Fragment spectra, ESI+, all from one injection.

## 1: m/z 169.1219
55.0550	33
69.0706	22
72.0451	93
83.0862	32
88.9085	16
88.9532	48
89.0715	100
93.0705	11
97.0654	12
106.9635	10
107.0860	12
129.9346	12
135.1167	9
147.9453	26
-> Ion formula probably C10H17O2+. This spectrum alone may not be enough to confirm it. Some main peaks are unassigned, so the spectrum may be mixed. It comes off at 0.6 min.

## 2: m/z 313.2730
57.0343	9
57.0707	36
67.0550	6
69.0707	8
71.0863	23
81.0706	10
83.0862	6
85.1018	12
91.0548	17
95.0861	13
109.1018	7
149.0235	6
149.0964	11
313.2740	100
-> Probably MG 16:0, C19H38O4, as [M+H-H2O]+. Confidence 0.89. It comes off at 3.2 min.
Assigned peaks: m/z 313.2740 C19H37O3+ precursor; m/z 149.0964 C10H13O+; m/z 109.1018 C8H13+; m/z 95.0861 C7H11+; m/z 91.0548 C7H7+; m/z 85.1018 C6H13+; m/z 83.0862 C6H11+; m/z 81.0706 C6H9+; m/z 71.0863 C5H11+; m/z 69.0707 C5H9+; m/z 67.0550 C5H7+; m/z 57.0707 C4H9+; m/z 57.0343 C3H5O+

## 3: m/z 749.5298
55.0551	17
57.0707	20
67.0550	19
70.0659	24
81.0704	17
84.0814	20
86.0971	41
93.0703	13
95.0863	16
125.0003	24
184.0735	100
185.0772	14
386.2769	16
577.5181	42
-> Small ions: 95.0863 C7H11+, 93.0703 C7H9+, 86.0971 C5H12N+, 84.0814 C5H10N+, 81.0704 C6H9+, 70.0659 C4H8N+, 67.0550 C5H7+, 57.0707 C4H9+, 55.0551 C4H7+. Commonly read as 84.0814 (lysine or pipecolate immonium), 70.0659 (proline immonium), though other structures fit. It comes off at 5.8 min.

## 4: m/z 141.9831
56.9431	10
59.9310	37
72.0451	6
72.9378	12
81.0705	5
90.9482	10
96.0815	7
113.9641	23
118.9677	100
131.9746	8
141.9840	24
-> Likely inorganic or metal-containing ion. Confidence 0.80. It comes off at 2.6 min.

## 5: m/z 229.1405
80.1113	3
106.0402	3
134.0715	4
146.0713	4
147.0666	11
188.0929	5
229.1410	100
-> Probably not a sample metabolite as such: magnesium adduct ion, MgC12H22ONa+. Confidence 0.56. It comes off at 4.5 min.

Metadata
Instrument: Q Exactive Plus
Method: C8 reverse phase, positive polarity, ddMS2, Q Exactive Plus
Run type: pooled QC
Title: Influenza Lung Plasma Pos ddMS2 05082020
